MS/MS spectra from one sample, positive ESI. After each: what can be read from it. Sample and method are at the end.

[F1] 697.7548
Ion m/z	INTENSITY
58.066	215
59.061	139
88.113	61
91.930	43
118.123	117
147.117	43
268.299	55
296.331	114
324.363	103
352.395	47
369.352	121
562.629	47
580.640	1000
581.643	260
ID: Low-mass fragments fit 118.123 C6H16NO+, 88.113 C5H14N+, 59.061 C2H7N2+, 58.066 C3H8N+. Elutes at 15.0 min.

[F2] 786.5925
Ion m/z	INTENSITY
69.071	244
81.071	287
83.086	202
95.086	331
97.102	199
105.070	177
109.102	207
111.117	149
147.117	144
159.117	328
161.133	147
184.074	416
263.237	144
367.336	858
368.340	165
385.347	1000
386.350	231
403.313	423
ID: Low-mass fragments fit 111.117 C8H15+, 109.102 C8H13+, 105.070 C8H9+, 97.102 C7H13+, 95.086 C7H11+, 83.086 C6H11+, 81.071 C6H9+, 69.071 C5H9+. Elutes at 15.0 min.

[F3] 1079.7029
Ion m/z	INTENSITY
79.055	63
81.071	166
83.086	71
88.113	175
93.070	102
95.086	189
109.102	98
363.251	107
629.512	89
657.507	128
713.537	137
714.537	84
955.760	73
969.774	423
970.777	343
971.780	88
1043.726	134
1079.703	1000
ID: Neutral losses: HCl to 1043.726. Low-mass fragments fit 109.102 C8H13+, 95.086 C7H11+, 93.070 C7H9+, 88.113 C5H14N+, 83.086 C6H11+, 81.071 C6H9+, 79.055 C6H7+. Elutes at 15.0 min.

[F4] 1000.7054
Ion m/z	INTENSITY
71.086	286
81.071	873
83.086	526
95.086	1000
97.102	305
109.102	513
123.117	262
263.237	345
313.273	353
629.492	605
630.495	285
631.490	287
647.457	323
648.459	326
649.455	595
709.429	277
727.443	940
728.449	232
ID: Low-mass fragments fit 123.117 C9H15+, 109.102 C8H13+, 97.102 C7H13+, 95.086 C7H11+, 83.086 C6H11+, 81.071 C6H9+, 71.086 C5H11+. Elutes at 15.0 min.

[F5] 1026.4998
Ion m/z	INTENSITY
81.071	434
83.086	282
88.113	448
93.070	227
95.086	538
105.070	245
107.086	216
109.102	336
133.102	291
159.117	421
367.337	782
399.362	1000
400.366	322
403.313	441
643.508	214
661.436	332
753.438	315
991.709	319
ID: Low-mass fragments fit 133.102 C10H13+, 109.102 C8H13+, 107.086 C8H11+, 105.070 C8H9+, 95.086 C7H11+, 93.070 C7H9+, 88.113 C5H14N+, 83.086 C6H11+, 81.071 C6H9+. Elutes at 15.0 min.

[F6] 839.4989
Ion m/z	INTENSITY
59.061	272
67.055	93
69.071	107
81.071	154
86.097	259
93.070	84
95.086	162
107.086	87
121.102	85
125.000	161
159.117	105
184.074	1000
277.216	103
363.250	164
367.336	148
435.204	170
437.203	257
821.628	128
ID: Low-mass fragments fit 159.117 C12H15+, 121.102 C9H13+, 107.086 C8H11+, 95.086 C7H11+, 93.070 C7H9+, 86.097 C5H12N+, 81.071 C6H9+, 69.071 C5H9+, 67.055 C5H7+, 59.061 C2H7N2+. Elutes at 15.0 min.

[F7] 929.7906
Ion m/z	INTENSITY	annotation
67.055	245	C5H7+
69.071	234	C5H9+
71.086	207	C5H11+
81.071	603	C6H9+
83.086	254	C6H11+
88.113	738	C5H14N+
91.932	199
95.086	575	C7H11+
105.071	321	C8H9+
109.102	292	C8H13+
121.102	195	C9H13+
133.101	250	C10H13+
145.102	221	C11H13+
159.117	442	C12H15+
184.074	254
367.336	615
399.363	1000
403.314	281	C28H39N2+
ID: Ion formula probably C57H105N2O7+. Another ion of the same compound would help confirm this. Elutes at 15.0 min.

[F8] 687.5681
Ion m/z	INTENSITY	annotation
59.061	42
73.029	19	C3H5O2+
73.048	49
81.071	41	C6H9+
91.058	51
91.931	95
95.086	43	C7H11+
105.070	18	C8H9+
109.101	22	C8H13+
147.117	63	C11H15+
149.133	18	C11H17+
161.133	38	C12H17+
301.213	112	C18H30NaO2+
319.225	378	C18H32NaO3+
320.228	53
361.027	20
369.353	22
687.568	1000	C45H76NaO3+ precursor
ID: Ion C45H76NaO3+, likely [M+Na]+ of C45H76O3; structure open. Class: Steroids and steroid derivatives. A better scan would help confirm this. Elutes at 15.1 min.

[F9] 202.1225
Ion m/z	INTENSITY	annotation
174.091	433	C11H12NO+ loss of C2H4
175.095	38
202.123	1000	C13H16NO+ precursor
ID: Tentatively 6-ethoxy-2,4-dimethylquinoline, CCOc1ccc2nc(C)cc(C)c2c1 (C13H15NO, [M+H]+). Elutes at 15.1 min.
Candidates for C13H15NO [M+H]+, with the chance of each: 6-ethoxy-2,4-dimethylquinoline, CCOc1ccc2nc(C)cc(C)c2c1: 0.67; something else: 0.33

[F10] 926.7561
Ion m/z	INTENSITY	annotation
67.055	488	C5H7+
69.071	454	C5H9+
71.086	344	C5H11+
81.071	892	C6H9+
83.086	438	C6H11+
88.113	673	C5H14N+
93.071	267	C7H9+
95.086	1000	C7H11+
97.102	233	C7H13+
109.102	502	C8H13+
313.274	334	C19H37O3+
337.274	265	C21H37O3+
367.335	236	C27H43+
399.362	573	C28H47O+
575.504	630	C37H67O4+
577.522	229	C37H69O4+
629.493	359	C43H65O3+
653.491	604	C45H65O3+
ID: Ion formula probably C61H100NO5+. Another ion of the same compound would help confirm this. Elutes at 15.1 min.

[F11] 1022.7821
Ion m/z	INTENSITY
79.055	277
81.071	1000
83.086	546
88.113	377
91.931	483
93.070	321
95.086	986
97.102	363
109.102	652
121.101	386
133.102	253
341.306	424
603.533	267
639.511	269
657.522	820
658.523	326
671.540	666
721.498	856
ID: Low-mass fragments fit 133.102 C10H13+, 121.101 C9H13+, 109.102 C8H13+, 97.102 C7H13+, 95.086 C7H11+, 93.070 C7H9+, 88.113 C5H14N+, 83.086 C6H11+, 81.071 C6H9+, 79.055 C6H7+. Elutes at 15.1 min.

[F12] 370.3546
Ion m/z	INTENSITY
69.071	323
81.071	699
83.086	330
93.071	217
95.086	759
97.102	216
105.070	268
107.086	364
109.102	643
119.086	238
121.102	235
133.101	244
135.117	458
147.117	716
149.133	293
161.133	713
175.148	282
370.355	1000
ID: Ion formula C27H45+; adduct and structure open. Class: Steroids and steroid derivatives. What was isolated is the M+1 isotope of that ion. Elutes at 15.1 min.

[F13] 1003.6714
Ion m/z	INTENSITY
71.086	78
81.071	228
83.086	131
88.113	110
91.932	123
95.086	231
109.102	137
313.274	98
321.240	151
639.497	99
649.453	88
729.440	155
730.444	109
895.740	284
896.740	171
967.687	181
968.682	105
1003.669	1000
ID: Low-mass fragments fit 109.102 C8H13+, 95.086 C7H11+, 88.113 C5H14N+, 83.086 C6H11+, 81.071 C6H9+, 71.086 C5H11+. Elutes at 15.1 min.

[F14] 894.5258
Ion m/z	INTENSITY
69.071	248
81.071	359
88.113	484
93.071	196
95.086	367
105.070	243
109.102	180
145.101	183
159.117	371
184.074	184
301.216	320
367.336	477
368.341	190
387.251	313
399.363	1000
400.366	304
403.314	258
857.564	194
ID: Low-mass fragments fit 109.102 C8H13+, 105.070 C8H9+, 95.086 C7H11+, 93.071 C7H9+, 88.113 C5H14N+, 81.071 C6H9+, 69.071 C5H9+. Elutes at 15.1 min.

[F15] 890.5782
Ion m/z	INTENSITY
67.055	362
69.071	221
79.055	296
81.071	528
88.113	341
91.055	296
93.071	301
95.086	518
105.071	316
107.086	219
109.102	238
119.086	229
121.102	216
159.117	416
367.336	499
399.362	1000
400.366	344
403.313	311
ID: Low-mass fragments fit 159.117 C12H15+, 121.102 C9H13+, 119.086 C9H11+, 109.102 C8H13+, 107.086 C8H11+, 105.071 C8H9+, 95.086 C7H11+, 93.071 C7H9+, 91.055 C7H7+, 88.113 C5H14N+, 81.071 C6H9+, 79.055 C6H7+, 69.071 C5H9+, 67.055 C5H7+. Possible markers: 91.055 (benzyl or tropylium). Elutes at 15.2 min.

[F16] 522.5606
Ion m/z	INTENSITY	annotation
57.071	28	C4H9+
58.060	12
58.063	45
59.061	8
71.086	23	C5H11+
85.102	11	C6H13+
88.113	20	C5H14N+
91.929	6
102.092	14	C5H12NO+
184.073	5
270.279	102	C17H36NO+
271.282	14
284.331	36	C19H42N+
298.311	11	C19H40NO+
522.562	1000	C35H72NO+ precursor
ID: Ion C35H72NO+, likely [M+H]+ of C35H71NO; structure open. Elutes at 15.2 min.
Candidates for C35H71NO [M+H]+, with the chance of each: CCCCCCCCCCCCCCCCCCN(C)C(=O)CCCCCCCCCCCCCCC (in silico): 0.18; N-octadecylheptadecanamide, CCCCCCCCCCCCCCCCCCNC(=O)CCCCCCCCCCCCCCCC: 0.03; something else: 0.79

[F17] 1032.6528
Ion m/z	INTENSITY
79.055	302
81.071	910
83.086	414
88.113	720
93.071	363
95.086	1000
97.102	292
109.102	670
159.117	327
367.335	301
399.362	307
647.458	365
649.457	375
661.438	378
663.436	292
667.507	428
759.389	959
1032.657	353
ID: Low-mass fragments fit 109.102 C8H13+, 97.102 C7H13+, 95.086 C7H11+, 93.071 C7H9+, 88.113 C5H14N+, 83.086 C6H11+, 81.071 C6H9+, 79.055 C6H7+. Elutes at 15.2 min.

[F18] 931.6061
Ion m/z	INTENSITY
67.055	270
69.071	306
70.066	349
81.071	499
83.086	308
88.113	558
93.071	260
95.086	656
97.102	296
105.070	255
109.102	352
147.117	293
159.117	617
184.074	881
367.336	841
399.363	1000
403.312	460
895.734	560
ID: Low-mass fragments fit 109.102 C8H13+, 105.070 C8H9+, 97.102 C7H13+, 95.086 C7H11+, 93.071 C7H9+, 88.113 C5H14N+, 83.086 C6H11+, 81.071 C6H9+, 70.066 C4H8N+, 69.071 C5H9+, 67.055 C5H7+. Possible markers: 70.066 (proline immonium). Elutes at 15.2 min.

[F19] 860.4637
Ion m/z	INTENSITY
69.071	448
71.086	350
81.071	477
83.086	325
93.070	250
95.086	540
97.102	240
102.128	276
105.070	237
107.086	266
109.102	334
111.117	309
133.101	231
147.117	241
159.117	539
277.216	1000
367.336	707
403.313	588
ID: Low-mass fragments fit 133.101 C10H13+, 111.117 C8H15+, 109.102 C8H13+, 107.086 C8H11+, 105.070 C8H9+, 102.128 C6H16N+, 97.102 C7H13+, 95.086 C7H11+, 93.070 C7H9+, 83.086 C6H11+, 81.071 C6H9+, 71.086 C5H11+, 69.071 C5H9+. Elutes at 15.2 min.

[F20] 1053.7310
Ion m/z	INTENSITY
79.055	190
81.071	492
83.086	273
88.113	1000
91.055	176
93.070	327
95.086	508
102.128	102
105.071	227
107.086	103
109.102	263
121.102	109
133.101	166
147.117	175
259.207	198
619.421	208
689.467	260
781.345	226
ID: Low-mass fragments fit 147.117 C11H15+, 133.101 C10H13+, 121.102 C9H13+, 109.102 C8H13+, 107.086 C8H11+, 105.071 C8H9+, 102.128 C6H16N+, 95.086 C7H11+, 93.070 C7H9+, 91.055 C7H7+, 88.113 C5H14N+, 83.086 C6H11+, 81.071 C6H9+, 79.055 C6H7+. Possible markers: 91.055 (benzyl or tropylium). Elutes at 15.2 min.

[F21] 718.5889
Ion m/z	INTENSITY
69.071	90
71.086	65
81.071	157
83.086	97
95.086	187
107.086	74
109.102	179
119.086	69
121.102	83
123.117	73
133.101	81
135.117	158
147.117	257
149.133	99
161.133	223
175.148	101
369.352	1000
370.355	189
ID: Low-mass fragments fit 123.117 C9H15+, 121.102 C9H13+, 119.086 C9H11+, 109.102 C8H13+, 107.086 C8H11+, 95.086 C7H11+, 83.086 C6H11+, 81.071 C6H9+, 71.086 C5H11+, 69.071 C5H9+. Elutes at 15.2 min.

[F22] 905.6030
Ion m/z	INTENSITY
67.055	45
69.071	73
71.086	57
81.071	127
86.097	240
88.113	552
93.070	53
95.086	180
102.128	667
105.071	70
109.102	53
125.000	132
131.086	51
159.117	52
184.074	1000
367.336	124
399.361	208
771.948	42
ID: Low-mass fragments fit 109.102 C8H13+, 105.071 C8H9+, 102.128 C6H16N+, 95.086 C7H11+, 93.070 C7H9+, 88.113 C5H14N+, 86.097 C5H12N+, 81.071 C6H9+, 71.086 C5H11+, 69.071 C5H9+. Elutes at 15.2 min.

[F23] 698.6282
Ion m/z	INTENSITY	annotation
57.071	100	C4H9+
59.061	389
71.086	96	C5H11+
81.071	46	C6H9+
85.102	63	C6H13+
91.931	50
95.086	74	C7H11+
341.305	1000	C21H41O3+
342.308	151
ID: Ion formula probably C42H84NO6+. Elutes at 15.3 min.

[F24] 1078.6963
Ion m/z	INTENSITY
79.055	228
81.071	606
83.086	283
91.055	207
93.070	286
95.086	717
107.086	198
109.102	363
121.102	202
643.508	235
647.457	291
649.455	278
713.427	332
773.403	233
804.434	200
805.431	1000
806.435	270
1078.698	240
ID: Low-mass fragments fit 121.102 C9H13+, 109.102 C8H13+, 107.086 C8H11+, 95.086 C7H11+, 93.070 C7H9+, 91.055 C7H7+, 83.086 C6H11+, 81.071 C6H9+, 79.055 C6H7+. Possible markers: 91.055 (benzyl or tropylium). Elutes at 15.3 min.

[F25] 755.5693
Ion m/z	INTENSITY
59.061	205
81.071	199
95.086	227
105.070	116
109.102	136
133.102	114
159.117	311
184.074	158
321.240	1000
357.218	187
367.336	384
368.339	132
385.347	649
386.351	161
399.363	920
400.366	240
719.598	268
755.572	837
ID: Neutral losses: HCl to 719.598. Low-mass fragments fit 133.102 C10H13+, 109.102 C8H13+, 105.070 C8H9+, 95.086 C7H11+, 81.071 C6H9+, 59.061 C2H7N2+. Ranked ion formulas (unconfirmed): C42H80N2O7P+, score 0.12. Elutes at 15.3 min.

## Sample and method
Organism: Homo sapiens
MS platform: Q-Exactive
Preparation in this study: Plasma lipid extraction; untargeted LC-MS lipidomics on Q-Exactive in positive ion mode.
Clinical group: normal control
Material: plasma
Method: positive mode LC-MS, Q-Exactive
Project: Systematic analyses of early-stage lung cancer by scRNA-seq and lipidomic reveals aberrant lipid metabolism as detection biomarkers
